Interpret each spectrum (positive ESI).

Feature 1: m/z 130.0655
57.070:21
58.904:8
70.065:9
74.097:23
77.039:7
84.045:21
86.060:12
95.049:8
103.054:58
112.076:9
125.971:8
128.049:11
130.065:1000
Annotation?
Best ion formula, uncertain: C9H8N+. May be an in-source fragment. The spectrum may be mixed. It comes off at 3.0 min. CE 40.

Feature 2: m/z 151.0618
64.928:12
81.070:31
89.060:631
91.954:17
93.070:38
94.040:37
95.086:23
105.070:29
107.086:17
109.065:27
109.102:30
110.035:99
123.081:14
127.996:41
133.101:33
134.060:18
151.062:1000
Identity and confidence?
Best ion formula, uncertain: C6H7N4O+. The call may need more than this one scan. The spectrum may be mixed. It comes off at 3.0 min. CE 40.

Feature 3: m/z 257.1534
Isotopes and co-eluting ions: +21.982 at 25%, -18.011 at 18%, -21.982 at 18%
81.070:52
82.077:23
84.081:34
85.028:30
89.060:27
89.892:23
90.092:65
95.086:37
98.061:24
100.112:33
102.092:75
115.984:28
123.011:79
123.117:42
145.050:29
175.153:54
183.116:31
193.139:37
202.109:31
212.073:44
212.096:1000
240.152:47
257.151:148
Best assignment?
Neutral losses: C2H7N to 212.096. Low-mass fragments fit 90.092 C4H12NO+, 81.070 C6H9+. It comes off at 3.0 min. CE 40.

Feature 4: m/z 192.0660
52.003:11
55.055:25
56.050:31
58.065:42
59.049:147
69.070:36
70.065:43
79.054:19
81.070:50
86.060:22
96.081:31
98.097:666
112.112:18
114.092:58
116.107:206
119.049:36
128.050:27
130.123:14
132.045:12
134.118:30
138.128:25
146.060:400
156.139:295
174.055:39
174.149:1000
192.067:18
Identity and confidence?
Best ion formula, uncertain: C10H10NO3+. Much of the strong signal is not assigned to this ion. The spectrum may be mixed. It comes off at 3.1 min. CE 40.

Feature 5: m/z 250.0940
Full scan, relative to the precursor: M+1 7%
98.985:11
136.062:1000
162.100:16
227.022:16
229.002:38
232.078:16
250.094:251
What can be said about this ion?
Formula candidates: C10H12N5O3+, score 0.75. If right, neutral C10H11N5O3, [M+H]+. Low-mass fragments fit 136.062 C5H6N5+. It comes off at 3.0 min. CE 40.

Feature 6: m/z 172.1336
55.055:138 C4H7+
57.070:118 C4H9+
58.066:66 C3H8N+
59.049:62 C3H7O+
67.054:714 C5H7+
68.050:63 C4H6N+
69.070:815 C5H9+
72.081:71 C4H10N+
76.039:578 C2H6NO2+ (loss of C7H12)
81.070:126 C6H9+ (loss of C3H9NO2)
83.050:80 C5H7O+ (loss of C4H11NO)
83.086:105 C6H11+ (loss of C3H7NO2)
84.081:92 C5H10N+ (loss of C4H8O2)
95.086:79 C7H11+ (loss of C2H7NO2)
97.065:98 C6H9O+ (loss of C3H9NO)
101.060:66 C5H9O2+ (loss of C4H9N)
109.102:1000 C8H13+ (loss of CH5NO2)
111.044:134
111.081:62 C7H11O+ (loss of C2H7NO)
112.075:59 C6H10NO+ (loss of C3H8O)
125.108:103
126.092:219 C7H12NO+ (loss of C2H6O)
126.111:518
130.087:90 C6H12NO2+ (loss of C3H6)
137.097:63 C9H13O+ (loss of H2O + NH3)
154.087:124
155.071:102
155.107:191 C9H15O2+ (loss of NH3)
Which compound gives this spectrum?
Likely formula C9H17NO2 ([M+H]+, ion C9H18NO2+). Estimated probability 0.84. The spectrum may be mixed. It comes off at 3.1 min. CE 40.
Possible structures for C9H17NO2 [M+H]+ (probability): CCC=CCCCNCC(=O)O, p=20%; none of these, p=80%

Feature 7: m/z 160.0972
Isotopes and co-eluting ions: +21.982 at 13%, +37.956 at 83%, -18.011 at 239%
56.050:37
57.070:36
72.045:20
72.081:86 C4H10N+ (loss of C3H4O3)
73.048:25
76.039:26
86.060:36
87.068:47
96.081:18
98.060:61 C5H8NO+ (loss of C2H6O2)
98.096:23
100.076:1000 C5H10NO+ (piece *CCCNC(C)=O)
101.060:28
114.037:32
114.092:38
116.107:99 C6H14NO+ (loss of CO2)
117.058:37
118.065:318
124.075:17
131.073:26
132.081:96
133.084:19
142.087:188 C7H12NO2+ (loss of H2O)
142.123:70
143.083:49
143.107:19
145.102:36
160.098:105 C7H14NO3+ precursor
What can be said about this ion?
[M+H]+ of C7H13NO3, probably C2:0 N-Acyl 5-aminovaleric acid, CC(=O)NCCCCC(=O)O. Estimated probability 0.80. It comes off at 3.0 min. CE 40.
Possible structures for C7H13NO3 [M+H]+ (probability): C2:0 N-Acyl 5-aminovaleric acid, CC(=O)NCCCCC(=O)O, p=80%; none of these, p=20%

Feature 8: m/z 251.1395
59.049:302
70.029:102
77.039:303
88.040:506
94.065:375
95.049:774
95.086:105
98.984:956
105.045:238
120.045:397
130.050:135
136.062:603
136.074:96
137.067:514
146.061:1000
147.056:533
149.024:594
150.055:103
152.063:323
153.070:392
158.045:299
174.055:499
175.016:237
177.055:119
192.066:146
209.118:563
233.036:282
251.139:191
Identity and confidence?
Low-mass fragments fit 130.050 C5H8NO3+, 105.045 C6H5N2+, 95.086 C7H11+, 95.049 C6H7O+, 94.065 C6H8N+, 88.040 C3H6NO2+, 77.039 C6H5+, 70.029 C3H4NO+, 59.049 C3H7O+. The spectrum may be mixed. It comes off at 3.0 min. CE 40.

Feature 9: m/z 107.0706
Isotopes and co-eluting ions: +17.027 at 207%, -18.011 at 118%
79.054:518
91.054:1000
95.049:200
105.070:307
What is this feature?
Likely formula C4H10O3 ([M+H]+, ion C4H11O3+). It comes off at 3.0 min. CE 40.

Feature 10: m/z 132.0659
55.073:279
88.076:1000 C4H10NO+ (loss of CO2)
Annotation?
Likely formula C5H9NO3 ([M+H]+, ion C5H10NO3+). A better scan would help confirm this. Estimated probability 0.87. The spectrum may be mixed. It comes off at 3.1 min. CE 40.

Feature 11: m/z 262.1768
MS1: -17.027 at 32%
57.070:47 C4H9+
70.065:225 C4H8N+
79.055:53 C6H7+
81.070:128 C6H9+
82.065:156 C5H8N+
84.081:70 C5H10N+
85.028:181 C4H5O2+
86.032:76
87.033:66
91.054:144 C7H7+
93.070:64 C7H9+
95.086:63 C7H11+
96.081:100 C6H10N+
112.076:1000 C6H10NO+
117.899:46
131.086:117 C10H11+
140.070:53 C7H10NO2+
147.162:51
157.098:67 C7H13N2O2+
171.115:54
175.108:160 C7H15N2O3+ (loss of C4H9NO)
188.143:55
199.108:200 C9H15N2O3+ (loss of C2H9NO)
216.139:85
217.119:572 C9H17N2O4+ (loss of C2H7N)
226.817:147
244.134:146
244.998:70
Which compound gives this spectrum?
Best ion formula, uncertain: C11H24N3O4+. Likely class: Carboxylic acids and derivatives. Estimated probability 0.86. It comes off at 3.0 min. CE 40.

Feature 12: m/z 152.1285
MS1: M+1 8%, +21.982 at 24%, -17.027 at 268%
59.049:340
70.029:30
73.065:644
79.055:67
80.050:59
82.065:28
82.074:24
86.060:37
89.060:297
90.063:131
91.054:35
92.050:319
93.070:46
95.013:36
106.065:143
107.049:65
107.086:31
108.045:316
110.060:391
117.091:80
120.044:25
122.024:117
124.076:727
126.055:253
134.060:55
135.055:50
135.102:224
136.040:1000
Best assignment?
Ion formula C6H18NO3+; adduct and structure open. Much of the strong signal is not assigned to this ion. It comes off at 2.9 min. CE 40.

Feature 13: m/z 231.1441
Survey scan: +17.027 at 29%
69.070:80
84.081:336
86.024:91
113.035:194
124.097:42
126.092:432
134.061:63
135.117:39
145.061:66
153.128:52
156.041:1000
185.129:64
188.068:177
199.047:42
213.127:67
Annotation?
Low-mass fragments fit 145.061 C5H9N2O3+, 126.092 C7H12NO+, 113.035 C4H5N2O2+, 86.024 C3H4NO2+, 84.081 C5H10N+. It comes off at 3.1 min. CE 40.

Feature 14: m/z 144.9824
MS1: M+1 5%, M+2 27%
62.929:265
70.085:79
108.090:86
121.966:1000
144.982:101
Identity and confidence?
Reads as inorganic or metal-containing ion. Estimated probability 0.65. It comes off at 2.9 min. CE 40.

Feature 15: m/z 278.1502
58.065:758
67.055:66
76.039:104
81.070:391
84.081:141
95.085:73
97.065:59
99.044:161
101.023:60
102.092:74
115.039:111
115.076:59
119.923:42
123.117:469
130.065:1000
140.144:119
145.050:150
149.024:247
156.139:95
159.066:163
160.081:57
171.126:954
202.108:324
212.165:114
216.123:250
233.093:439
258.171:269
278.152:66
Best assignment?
Formula candidates: C14H20N3O3+, score 0.56. If right, neutral C14H19N3O3, [M+H]+. If C14H20N3O3+: main product ions: 233.093 C12H13N2O3+, 149.024 C8H5O3+, 130.065 C9H8N+, 123.117 C9H15+, 115.076 C6H11O2+, 115.039 C5H7O3+, 102.092 C5H12NO+, 101.023 C4H5O3+, 99.044 C5H7O2+, 97.065 C6H9O+, 95.085 C7H11+, 84.081 C5H10N+, 81.070 C6H9+, 76.039 C2H6NO2+, 67.055 C5H7+, 58.065 C3H8N+. Neutral losses: C2H7N to 233.093. The spectrum may be mixed. It comes off at 2.9 min. CE 40.

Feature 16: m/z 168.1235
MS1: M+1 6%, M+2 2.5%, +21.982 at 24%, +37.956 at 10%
84.045:33
89.060:1000 C4H9O2+ (loss of C2H9NO2)
94.065:53
95.061:33
97.076:107
98.060:64
105.906:26
107.071:61 C4H11O3+ (loss of C2H7NO)
109.065:28
111.054:147
123.012:63
123.056:293
125.071:137
133.087:123 C6H13O3+ (loss of H2O + NH3)
150.055:195
151.097:469 C6H15O4+ (loss of NH3)
165.058:27
Which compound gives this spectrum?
Tentatively Triethylene glycol, OCCOCCOCCO (C6H14O4, [M+NH4]+). Likely class: Organooxygen compounds. A better scan would help confirm this. Estimated probability 0.55. It comes off at 2.9 min. CE 40.
Possible structures for C6H14O4 [M+NH4]+ (probability): Triethylene glycol, OCCOCCOCCO, p=55%; none of these, p=45%

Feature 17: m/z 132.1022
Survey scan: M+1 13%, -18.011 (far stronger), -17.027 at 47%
70.065:430 C4H8N+ (loss of C2H6O2)
88.076:1000 C4H10NO+ (loss of C2H4O)
What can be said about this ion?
Likely formula C6H13NO2 ([M+H]+, ion C6H14NO2+). A better scan would help confirm this. Estimated probability 0.73. It comes off at 3.0 min. CE 40.
Possible structures for C6H13NO2 [M+H]+ (probability): 4-(2-Hydroxyethyl)morpholine, OCCN1CCOCC1, p=32%; none of these, p=68%

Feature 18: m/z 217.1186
55.055:142 C4H7+
67.054:21
69.070:24
70.065:361 C4H8N+
76.076:22
83.049:287 C5H7O+
83.085:22
84.081:95 C5H10N+
85.065:21
89.023:31
89.060:90 C4H9O2+
99.044:22
101.060:146 C5H9O2+
111.044:600 C6H7O2+
112.076:1000 C6H10NO+
113.060:39
115.087:54 C5H11N2O+
117.110:24
127.076:57 C7H11O2+ (loss of C2H6N2O2)
129.055:80 C6H9O3+ (loss of C3H8N2O)
129.102:34
155.071:779 C8H11O3+ (loss of CH6N2O)
157.098:63 C7H13N2O2+ (loss of C2H4O2)
158.081:23
171.113:40 C8H15N2O2+ (loss of CH2O2)
173.081:598 C8H13O4+ (loss of CH4N2)
175.108:165 C7H15N2O3+ (loss of C2H2O)
199.093:66
Identity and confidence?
Tentatively 2,5-Bis(acetylamino)pentanoic acid, CC(=O)NCCCC(NC(C)=O)C(=O)O or a related isomer (C9H16N2O4, [M+H]+). Likely class: Carboxylic acids and derivatives. Estimated probability 0.63. The spectrum may be mixed. It comes off at 3.0 min. CE 40.
Possible structures for C9H16N2O4 [M+H]+ (probability): 2,5-Bis(acetylamino)pentanoic acid, CC(=O)NCCCC(NC(C)=O)C(=O)O, p=26%; none of these, p=74%

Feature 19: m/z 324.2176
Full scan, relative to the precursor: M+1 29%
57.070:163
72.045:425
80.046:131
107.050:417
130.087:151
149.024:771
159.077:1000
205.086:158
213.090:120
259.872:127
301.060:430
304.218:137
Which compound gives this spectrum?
Best ion formula, uncertain: C18H30NO4+. The call may need more than this one scan. It comes off at 3.0 min. CE 40.

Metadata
MS platform: Thermo Q Exactive HF-X Orbitrap
Preparation in this study: Serum extracted with 10 volumes ice-cold 80% methanol with 13C6-hippuric acid internal standard; HILIC (SeQuant ZIC-pHILIC) LC-MS on Q Exactive HF-X, full MS with polarity switching; pooled QC with data-dependent MS/MS.
Run type: pooled QC
Method: positive ion data-dependent MS/MS
Sample: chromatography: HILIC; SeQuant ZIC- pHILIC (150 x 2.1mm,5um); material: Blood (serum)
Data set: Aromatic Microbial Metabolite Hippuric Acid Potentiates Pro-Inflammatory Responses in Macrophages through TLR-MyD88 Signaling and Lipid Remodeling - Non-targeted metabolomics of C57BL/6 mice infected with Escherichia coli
